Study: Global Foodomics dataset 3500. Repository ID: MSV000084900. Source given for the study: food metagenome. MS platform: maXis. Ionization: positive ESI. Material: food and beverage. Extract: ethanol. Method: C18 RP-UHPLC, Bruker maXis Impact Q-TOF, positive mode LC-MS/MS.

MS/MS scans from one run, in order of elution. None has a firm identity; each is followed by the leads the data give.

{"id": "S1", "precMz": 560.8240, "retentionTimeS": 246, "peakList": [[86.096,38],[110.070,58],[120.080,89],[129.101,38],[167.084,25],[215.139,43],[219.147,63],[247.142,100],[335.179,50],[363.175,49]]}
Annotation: Fragments with one fitting formula: 86.096 C5H12N+. No formula scored well. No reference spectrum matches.

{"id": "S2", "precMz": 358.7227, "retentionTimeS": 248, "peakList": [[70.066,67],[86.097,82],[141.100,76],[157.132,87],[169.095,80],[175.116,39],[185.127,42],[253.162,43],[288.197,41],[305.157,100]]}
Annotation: Fragments with one fitting formula: 86.097 C5H12N+, 70.066 C4H8N+. No formula scored well. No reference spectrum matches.

{"id": "S3", "precMz": 584.2653, "retentionTimeS": 249, "peakList": [[120.080,88],[157.095,100],[185.090,96],[217.131,44],[235.105,26],[245.126,27],[253.115,26],[332.156,54,"C11H26NO10+"],[419.187,23],[584.265,36,"C28H42NO12+ precursor"]]}
Annotation: Tentative composition C28H42NO12+. This ion alone may not settle the call. Estimated probability 0.66.

{"id": "S4", "precMz": 857.2614, "retentionTimeS": 251, "peakList": [[127.037,21,"C6H7O3+"],[135.042,20,"C8H7O2+"],[145.048,100,"C6H9O4+"],[163.058,68,"C6H11O5+"],[185.058,16,"C12H9O2+"],[203.068,33,"C12H11O3+"],[233.078,31,"C13H13O4+"],[325.109,31],[335.087,14],[353.098,27]]}
Annotation: Tentatively OCC1OC(OCC2OC(Oc3cc4c(cc3C3OCC5C(c6ccc7c(c6)OCO7)OCC35)OCO4)C(OC3OC(CO)C(O)C(O)C3O)C(O)C2O)C(O)C(O)C1O or a related isomer (C38H48O22, [M+H]+). Estimated probability 0.52.
Chance of each structure for C38H48O22 [M+H]+: OCC1OC(OCC2OC(Oc3cc4c(cc3C3OCC5C(c6ccc7c(c6)OCO7)OCC35)OCO4)C(OC3OC(CO)C(O)C(O)C3O)C(O)C2O)C(O)C(O)C1O, p=26%; OCC1OC(OCC2OC(Oc3cc4c(cc3C3OCC5C(c6ccc7c(c6)OCO7)OCC35)OCO4)C(O)C(OC3OC(CO)C(O)C(O)C3O)C2O)C(O)C(O)C1O, p=7%; OCC1OC(OCC2OC(OCC3OC(Oc4cc5c(cc4C4OCC6C(c7ccc8c(c7)OCO8)OCC46)OCO5)C(O)C(O)C3O)C(O)C(O)C2O)C(O)C(O)C1O, p=5%; OCC1OC(OCC2OC(Oc3cc(C4OCC5C(c6ccc7c(c6)OCO7)OCC45)cc4c3OCO4)C(OC3OC(CO)C(O)C(O)C3O)C(O)C2O)C(O)C(O)C1O, p=5%; something else, p=57%

{"id": "S5", "precMz": 353.0982, "retentionTimeS": 251, "peakList": [[137.022,18,"C7H5O3+"],[151.037,100],[185.057,100,"C12H9O2+"],[186.065,26],[219.080,18,"C16H11O+"],[235.073,29,"C16H11O2+"],[247.072,27,"C17H11O2+"],[277.083,30,"C18H13O3+ (C2H4O3 lost)"],[293.077,27,"C18H13O4+ (C2H4O2 lost)"],[305.078,34,"C19H13O4+ (CH4O2 lost)"]]}
Annotation: The ion is C20H17O6+. Estimated probability 1.00.

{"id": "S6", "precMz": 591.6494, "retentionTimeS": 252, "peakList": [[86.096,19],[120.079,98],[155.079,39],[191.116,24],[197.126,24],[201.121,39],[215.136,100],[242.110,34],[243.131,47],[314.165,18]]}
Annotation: Fragments with one fitting formula: 86.096 C5H12N+. No formula scored well. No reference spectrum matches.

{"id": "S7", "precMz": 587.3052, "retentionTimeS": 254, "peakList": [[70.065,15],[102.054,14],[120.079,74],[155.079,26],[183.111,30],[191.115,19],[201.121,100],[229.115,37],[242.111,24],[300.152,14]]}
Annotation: Fragments with one fitting formula: 102.054 C4H8NO2+, 70.065 C4H8N+. No formula scored well. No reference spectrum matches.

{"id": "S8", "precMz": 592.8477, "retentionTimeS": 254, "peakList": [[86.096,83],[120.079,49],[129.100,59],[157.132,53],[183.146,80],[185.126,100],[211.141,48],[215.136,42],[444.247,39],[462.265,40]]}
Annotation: Fragments with one fitting formula: 86.096 C5H12N+. No formula scored well. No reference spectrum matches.

{"id": "S9", "precMz": 314.1346, "retentionTimeS": 256, "peakList": [[93.068,4],[103.052,9],[117.031,16,"C8H5O+"],[121.063,63,"C8H9O+"],[122.065,5],[145.026,75,"C9H5O2+"],[146.030,6],[149.057,14],[177.052,100],[178.056,7]]}
Annotation: The ion is C18H20NO4+. This scan alone may not settle the call. Estimated probability 0.93.

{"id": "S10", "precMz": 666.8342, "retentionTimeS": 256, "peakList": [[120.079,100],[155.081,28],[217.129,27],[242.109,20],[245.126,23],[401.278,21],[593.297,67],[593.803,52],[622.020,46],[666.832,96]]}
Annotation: No formula scored well. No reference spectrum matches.

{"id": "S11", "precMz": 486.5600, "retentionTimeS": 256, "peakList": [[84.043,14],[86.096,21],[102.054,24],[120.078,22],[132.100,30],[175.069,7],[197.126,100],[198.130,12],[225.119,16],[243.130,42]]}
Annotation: Fragments with one fitting formula: 102.054 C4H8NO2+, 86.096 C5H12N+. No formula scored well. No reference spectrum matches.

{"id": "S12", "precMz": 530.2992, "retentionTimeS": 256, "peakList": [[86.095,27,"C5H12N+"],[120.079,23],[129.102,24],[132.100,18],[136.074,100],[141.100,17],[207.109,14,"C6H15N4O4+"],[309.153,13,"C14H21N4O4+"],[329.152,19,"C18H21N2O4+"],[430.200,13]]}
Annotation: Tentative composition C27H40N5O6+. This scan alone may not settle the call. Estimated probability 0.69.
Chance of each structure for C27H39N5O6 [M+H]+: CCC(C)C(NC(=O)C1CCCN1C(=O)C(Cc1ccccc1)NC(=O)C1CCCN1C(=O)CN)C(=O)O, p=31%; CC(C)CC(NC(=O)C1CCCN1C(=O)C(Cc1ccccc1)NC(=O)C1CCCN1C(=O)CN)C(=O)O, p=13%; something else, p=56%

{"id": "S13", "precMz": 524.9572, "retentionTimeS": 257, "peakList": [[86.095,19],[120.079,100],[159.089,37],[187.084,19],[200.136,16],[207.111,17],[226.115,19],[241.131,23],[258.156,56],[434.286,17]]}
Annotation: Fragments with one fitting formula: 86.095 C5H12N+. No formula scored well. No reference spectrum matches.

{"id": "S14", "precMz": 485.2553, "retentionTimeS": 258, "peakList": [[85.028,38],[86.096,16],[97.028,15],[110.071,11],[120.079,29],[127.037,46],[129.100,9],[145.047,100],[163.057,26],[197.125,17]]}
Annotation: Fragments with one fitting formula: 86.096 C5H12N+. No formula scored well. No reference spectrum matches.

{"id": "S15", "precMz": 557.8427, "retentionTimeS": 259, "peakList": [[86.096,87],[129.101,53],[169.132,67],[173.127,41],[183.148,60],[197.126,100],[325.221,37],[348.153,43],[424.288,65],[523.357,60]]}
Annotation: Fragments with one fitting formula: 86.096 C5H12N+. No formula scored well. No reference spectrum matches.

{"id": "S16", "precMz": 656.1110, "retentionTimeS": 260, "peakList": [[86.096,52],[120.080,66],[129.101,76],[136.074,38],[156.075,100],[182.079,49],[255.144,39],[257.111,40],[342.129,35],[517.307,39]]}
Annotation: Fragments with one fitting formula: 86.096 C5H12N+. No formula scored well. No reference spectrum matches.

{"id": "S17", "precMz": 371.1116, "retentionTimeS": 269, "peakList": [[135.043,100,"C8H7O2+"],[151.038,85,"C8H7O3+"],[173.059,34,"C11H9O2+"],[185.059,66,"C12H9O2+"],[186.064,17],[247.075,13,"C17H11O2+"],[277.083,14,"C18H13O3+ (C2H6O4 lost)"],[293.079,22,"C18H13O4+ (C2H6O3 lost)"],[305.080,17,"C19H13O4+ (CH6O3 lost)"],[323.090,14,"C19H15O5+ (CH4O2 lost)"]]}
Annotation: Tentatively Oc1c(C2OCC3C(c4ccc5c(c4)OCO5)OCC23)ccc2c1OCO2 or a related isomer (C20H18O7, [M+H]+). Class: Furanoid lignans. Estimated probability 0.51.
Chance of each structure for C20H18O7 [M+H]+: sesamolin, c1cc2c(cc1OC1OCC3C(c4ccc5c(c4)OCO5)OCC13)OCO2, p=30%; Episesaminol, Oc1cc2c(cc1C1OCC3C(c4ccc5c(c4)OCO5)OCC13)OCO2, p=30%; Oc1cc(C2OCC3C(c4ccc5c(c4)OCO5)OCC23)cc2c1OCO2, p=5%; Oc1c(C2OCC3C(c4ccc5c(c4)OCO5)OCC23)ccc2c1OCO2, p=5%; c1cc2c(cc1C1OCC3C(COC3c3ccc4c(c3)OCO4)O1)OCO2, p=5%; something else, p=25%

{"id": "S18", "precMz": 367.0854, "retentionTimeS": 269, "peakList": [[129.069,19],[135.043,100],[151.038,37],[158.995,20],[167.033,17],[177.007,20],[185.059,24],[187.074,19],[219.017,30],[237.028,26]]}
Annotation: Reads as calcium adduct ion (CaC7H23N2O12+). Estimated probability 0.55.

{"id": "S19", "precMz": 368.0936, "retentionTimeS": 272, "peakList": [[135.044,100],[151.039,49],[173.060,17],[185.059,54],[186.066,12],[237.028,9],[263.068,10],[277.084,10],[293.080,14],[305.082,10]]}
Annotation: Candidate ion formulas, none certain: C15H18N3O6S+, score 0.15. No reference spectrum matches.

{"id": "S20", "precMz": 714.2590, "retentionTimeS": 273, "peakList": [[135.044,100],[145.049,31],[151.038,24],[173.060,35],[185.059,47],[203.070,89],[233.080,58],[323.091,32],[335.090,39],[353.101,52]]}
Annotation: Candidate ion formulas, none certain: C32H44NO17+, score 0.33. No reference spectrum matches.

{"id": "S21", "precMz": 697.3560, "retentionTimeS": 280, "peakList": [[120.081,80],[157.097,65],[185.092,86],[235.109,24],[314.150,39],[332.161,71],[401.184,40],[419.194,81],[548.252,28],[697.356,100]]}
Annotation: Candidate ion formulas, none certain: C40H49N4O7+, score 0.12; C34H53N2O13+, score 0.09. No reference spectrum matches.

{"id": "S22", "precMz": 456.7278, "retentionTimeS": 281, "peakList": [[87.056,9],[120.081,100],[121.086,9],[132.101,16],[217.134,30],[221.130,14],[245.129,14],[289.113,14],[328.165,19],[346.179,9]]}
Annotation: Fragments with one fitting formula: 87.056 C3H7N2O+. No formula scored well. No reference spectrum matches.

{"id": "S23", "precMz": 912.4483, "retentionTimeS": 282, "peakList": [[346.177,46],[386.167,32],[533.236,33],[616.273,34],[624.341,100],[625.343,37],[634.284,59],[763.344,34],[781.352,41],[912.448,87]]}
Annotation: No formula scored well. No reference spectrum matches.

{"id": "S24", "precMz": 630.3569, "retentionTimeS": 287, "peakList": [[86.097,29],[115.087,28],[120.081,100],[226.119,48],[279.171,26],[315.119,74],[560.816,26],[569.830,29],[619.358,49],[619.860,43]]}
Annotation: Fragments with one fitting formula: 115.087 C5H11N2O+, 86.097 C5H12N+. No formula scored well. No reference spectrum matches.

{"id": "S25", "precMz": 552.2079, "retentionTimeS": 290, "peakList": [[135.044,100,"C8H7O2+"],[136.048,9],[173.060,7,"C11H9O2+"],[185.060,3],[187.076,3],[203.070,21,"C12H11O3+"],[204.074,4],[215.070,9,"C13H11O3+"],[233.081,10,"C13H13O4+"],[325.089,8,"C15H17O8+"]]}
Annotation: Tentatively COc1cc(OC2OCC3C(c4ccc5c(c4)OCO5)OCC23)ccc1OC1OC(CO)C(O)C(O)C1O or a related isomer (C26H30O12, [M+NH4]+). Estimated probability 0.55.
Chance of each structure for C26H30O12 [M+NH4]+: COc1cc(OC2OCC3C(c4ccc5c(c4)OCO5)OCC23)ccc1OC1OC(CO)C(O)C(O)C1O, p=55%; something else, p=45%

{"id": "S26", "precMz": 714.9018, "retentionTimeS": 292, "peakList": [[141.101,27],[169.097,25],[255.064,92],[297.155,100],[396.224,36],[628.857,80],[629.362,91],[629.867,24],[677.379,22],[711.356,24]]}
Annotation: No formula scored well. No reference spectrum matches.

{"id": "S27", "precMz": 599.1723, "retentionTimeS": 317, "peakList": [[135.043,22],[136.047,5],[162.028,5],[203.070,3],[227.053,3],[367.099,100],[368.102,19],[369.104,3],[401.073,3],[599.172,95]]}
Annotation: C28H32NaO13+; most likely C28H32O13 as [M+Na]+. No structure assigned. Estimated probability 0.89.

{"id": "S28", "precMz": 371.1111, "retentionTimeS": 326, "peakList": [[135.044,21,"C8H7O2+"],[149.022,100,"C8H5O3+"],[150.027,11],[157.064,10,"C11H9O+"],[201.051,6],[259.071,5],[282.052,9],[293.080,4,"C18H13O4+ (C2H6O3 lost)"],[317.081,4,"C20H13O4+ (3 H2O lost)"],[323.087,5,"C19H15O5+ (CH4O2 lost)"]]}
Annotation: C20H19O7+; most likely C20H18O7 as [M+H]+. No structure assigned. Estimated probability 0.89.
Chance of each structure for C20H18O7 [M+H]+: Sesaminone, O=C(c1ccc2c(c1)OCO2)C1COC(c2ccc3c(c2)OCO3)C1CO, p=15%; 4-Hydroxysesamin, OC1OC(c2ccc3c(c2)OCO3)C2COC(c3ccc4c(c3)OCO4)C12, p=9%; paulownin, OC12COC(c3ccc4c(c3)OCO4)C1COC2c1ccc2c(c1)OCO2, p=7%; OC1OCC2C(c3ccc4c(c3)OCO4)OC(c3ccc4c(c3)OCO4)C12, p=3%; OC1(c2ccc3c(c2)OCO3)OCC2C(c3ccc4c(c3)OCO4)OCC21 (in silico), p=3%; something else, p=63%

{"id": "S29", "precMz": 433.3289, "retentionTimeS": 351, "peakList": [[145.103,7],[159.116,6,"C12H15+"],[173.133,6,"C13H17+"],[253.194,47],[254.194,11],[271.204,100,"C19H27O+"],[272.208,15],[283.239,6,"C21H31+"],[289.220,9],[433.332,7,"C27H45O4+ precursor"]]}
Annotation: Tentatively Gitogenin, CC1CCC2(OC1)OC1CC3C4CCC5CC(O)C(O)CC5(C)C4CCC3(C)C1C2C or a related isomer (C27H44O4, [M+H]+). Estimated probability 0.51.
Chance of each structure for C27H44O4 [M+H]+: Gitogenin, CC1CCC2(OC1)OC1CC3C4CCC5CC(O)C(O)CC5(C)C4CCC3(C)C1C2C, p=22%; Rockogenin, CC1CCC2(OC1)OC1CC3C4CCC5CC(O)CCC5(C)C4CC(O)C3(C)C1C2C, p=7%; Chlorogenin, CC1CCC2(OC1)OC1CC3C4CC(O)C5CC(O)CCC5(C)C4CCC3(C)C1C2C, p=5%; 5beta-spirostan-1beta,3alpha-diol, CC1CCC2(OC1)OC1CC3C4CCC5CC(O)CC(O)C5(C)C4CCC3(C)C1C2C, p=4%; something else, p=62%

{"id": "S30", "precMz": 727.4227, "retentionTimeS": 377, "peakList": [[135.043,36,"C8H7O2+"],[173.058,21,"C11H9O2+"],[233.074,24],[242.068,18],[271.203,28,"C19H27O+"],[299.074,17,"C13H15O8+"],[377.098,56],[415.319,100,"C27H43O3+"],[416.322,30],[433.328,24,"C27H45O4+"]]}
Annotation: Tentative composition C38H63O13+. Class: Steroids and steroid derivatives. Estimated probability 0.79.

{"id": "S31", "precMz": 355.1156, "retentionTimeS": 380, "peakList": [[135.043,100,"C8H7O2+"],[173.057,25],[185.059,50,"C12H9O2+"],[231.080,31,"C17H11O+"],[259.074,15,"C18H11O2+ (C2H8O4 lost)"],[261.090,39,"C18H13O2+ (C2H6O4 lost)"],[266.057,49],[267.061,26],[277.083,17,"C18H13O3+ (C2H6O3 lost)"],[289.084,59,"C19H13O3+ (CH6O3 lost)"]]}
Annotation: [M+H]+ of C20H18O6; best candidate, uncertain: Sesamin, c1cc2c(cc1C1OCC3C(c4ccc5c(c4)OCO5)OCC13)OCO2. Estimated probability 0.53.
Chance of each structure for C20H18O6 [M+H]+: Sesamin, c1cc2c(cc1C1OCC3C(c4ccc5c(c4)OCO5)OCC13)OCO2, p=53%; c1cc2c(c(C3OCC4C(c5ccc6c(c5)OCO6)OCC34)c1)OCO2, p=9%; c1cc2c(c(C3OCC4C(c5cccc6c5OCO6)OCC34)c1)OCO2, p=6%; c1cc2c(cc1C1OCC3(c4ccc5c(c4)OCO5)COCC13)OCO2, p=3%; something else, p=29%
